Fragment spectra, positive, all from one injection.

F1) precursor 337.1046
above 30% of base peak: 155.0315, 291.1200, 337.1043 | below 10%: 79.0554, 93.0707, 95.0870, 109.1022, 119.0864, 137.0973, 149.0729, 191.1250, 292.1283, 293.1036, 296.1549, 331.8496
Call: Ion formula C18H18NaO5+; adduct and structure open. Another ion of the same compound would help confirm this. Eluted at 4.1 min.

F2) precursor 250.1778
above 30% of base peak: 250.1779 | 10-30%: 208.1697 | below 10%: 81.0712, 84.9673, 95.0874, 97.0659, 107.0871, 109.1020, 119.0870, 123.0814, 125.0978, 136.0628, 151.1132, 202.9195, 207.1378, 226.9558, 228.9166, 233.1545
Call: Ion formula C13H25NNaO2+; adduct and structure open. Another ion of the same compound would help confirm this. Eluted at 4.0 min.

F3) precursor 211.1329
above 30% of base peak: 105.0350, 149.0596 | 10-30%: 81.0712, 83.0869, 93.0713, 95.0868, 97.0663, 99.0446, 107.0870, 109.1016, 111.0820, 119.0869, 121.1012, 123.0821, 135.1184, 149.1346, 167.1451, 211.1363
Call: Ion formula C12H19O3+; adduct and structure open. Eluted at 4.0 min.

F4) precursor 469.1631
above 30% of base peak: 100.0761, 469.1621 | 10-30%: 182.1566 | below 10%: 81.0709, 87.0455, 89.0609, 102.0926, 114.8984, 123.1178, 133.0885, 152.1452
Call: By mass alone: 123.1178 C9H15+, 100.0761 C5H10NO+. Eluted at 4.0 min.

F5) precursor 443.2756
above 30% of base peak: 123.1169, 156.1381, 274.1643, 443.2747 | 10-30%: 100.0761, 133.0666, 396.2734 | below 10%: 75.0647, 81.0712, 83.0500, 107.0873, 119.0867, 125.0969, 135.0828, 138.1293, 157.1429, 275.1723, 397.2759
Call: By mass alone: 123.1169 C9H15+, 100.0761 C5H10NO+. Eluted at 4.2 min.

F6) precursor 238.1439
above 30% of base peak: 178.1226 [C11H16NO+], 238.1436 [C13H20NO3+ (precursor)] | 10-30%: 179.1260 | below 10%: 89.0602, 105.0338, 109.0651, 109.1015, 119.0860, 136.1120, 137.0960, 148.0757, 163.0753
Call: Ion C13H20NO3+, likely [M+H]+ of C13H19NO3; structure open. Eluted at 4.1 min.

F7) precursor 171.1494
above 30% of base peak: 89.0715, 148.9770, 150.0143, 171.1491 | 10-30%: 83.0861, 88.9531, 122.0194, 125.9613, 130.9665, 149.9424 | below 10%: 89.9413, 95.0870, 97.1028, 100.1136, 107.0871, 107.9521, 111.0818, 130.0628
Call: Ion C9H19N2O+, likely [M+H]+ of C9H18N2O; structure open. Eluted at 3.9 min.

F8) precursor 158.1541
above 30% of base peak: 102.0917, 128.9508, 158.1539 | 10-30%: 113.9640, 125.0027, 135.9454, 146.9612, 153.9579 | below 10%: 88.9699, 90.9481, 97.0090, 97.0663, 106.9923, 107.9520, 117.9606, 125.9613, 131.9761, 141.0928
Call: Ion formula probably C9H20NO+. Eluted at 4.2 min.

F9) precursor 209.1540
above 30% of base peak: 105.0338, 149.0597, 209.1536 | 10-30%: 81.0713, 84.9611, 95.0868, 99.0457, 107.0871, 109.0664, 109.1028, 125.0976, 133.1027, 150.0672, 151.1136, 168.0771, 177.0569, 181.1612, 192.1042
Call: Ion formula probably C13H21O2+. Much of the strong signal is not assigned to this ion. Eluted at 4.1 min.

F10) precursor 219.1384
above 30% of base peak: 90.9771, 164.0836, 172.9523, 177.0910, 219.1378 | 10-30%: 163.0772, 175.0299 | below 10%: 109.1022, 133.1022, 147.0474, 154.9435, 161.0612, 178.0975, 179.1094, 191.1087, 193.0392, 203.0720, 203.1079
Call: Ion formula probably C14H19O2+. A better scan would help confirm this. Eluted at 4.0 min.

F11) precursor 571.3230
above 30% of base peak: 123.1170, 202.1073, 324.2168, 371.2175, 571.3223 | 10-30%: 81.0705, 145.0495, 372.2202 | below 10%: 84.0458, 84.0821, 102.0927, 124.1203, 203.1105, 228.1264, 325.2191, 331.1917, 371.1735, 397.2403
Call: By mass alone: 123.1170 C9H15+, 81.0705 C6H9+. Eluted at 4.0 min.

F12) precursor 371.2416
above 30% of base peak: 371.2399 [C18H36NaO6+ (precursor)] | 10-30%: 329.1931 [C15H30NaO6+] | below 10%: 81.0709 [C6H9+], 88.0180, 90.9782, 113.0606 [C6H9O2+], 121.1025 [C9H13+], 123.1182 [C9H15+], 124.0884, 124.1138, 247.9778, 254.1782, 292.8029, 349.3467
Call: Ion C18H36NaO6+, likely [M+Na]+ of C18H36O6; structure open. A better scan would help confirm this. Eluted at 4.2 min.

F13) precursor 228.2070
above 30% of base peak: 81.0705 [C6H9+], 84.0821, 95.0862 [C7H11+], 109.1016 [C8H13+], 112.0759 [C6H10NO+], 123.1185 | 10-30%: 83.0870, 84.9609, 93.0713, 97.0659 [C6H9O+], 107.0868 [C8H11+], 123.0817 [C8H11O+], 130.1243, 148.0881, 163.9417, 175.1489, 181.9524, 187.0046
Call: Ion formula probably C12H26N3O+. This spectrum alone may not be enough to confirm it. Eluted at 3.9 min.

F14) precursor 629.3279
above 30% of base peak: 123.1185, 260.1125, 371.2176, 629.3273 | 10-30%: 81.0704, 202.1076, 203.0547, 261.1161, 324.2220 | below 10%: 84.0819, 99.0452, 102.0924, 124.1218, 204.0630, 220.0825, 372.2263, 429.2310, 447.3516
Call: Ion formula probably C30H49N2O12+. Eluted at 4.1 min.

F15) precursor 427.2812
above 30% of base peak: 123.1170 [C9H15+], 427.2800 [C22H39N2O6+ (precursor)] | 10-30%: 81.0705 [C6H9+], 140.1433 [C9H18N+], 258.1700 [C13H24NO4+], 380.2777 | below 10%: 84.0454 [C4H6NO+], 84.0812 [C5H10N+], 95.0868, 123.0821, 124.1219, 141.1479, 143.0958, 156.1395, 202.1096, 243.1509, 259.1762, 381.2910
Call: Ion formula probably C22H39N2O6+. Eluted at 4.0 min.

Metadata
Study organism: Bike
Mass spectrometer: Q Exactive
Study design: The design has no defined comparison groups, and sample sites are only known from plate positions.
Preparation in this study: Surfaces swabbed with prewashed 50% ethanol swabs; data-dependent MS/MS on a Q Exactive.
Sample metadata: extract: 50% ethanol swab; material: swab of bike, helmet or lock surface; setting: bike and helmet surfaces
Study: Wide MS Course Human Habitat Group 1
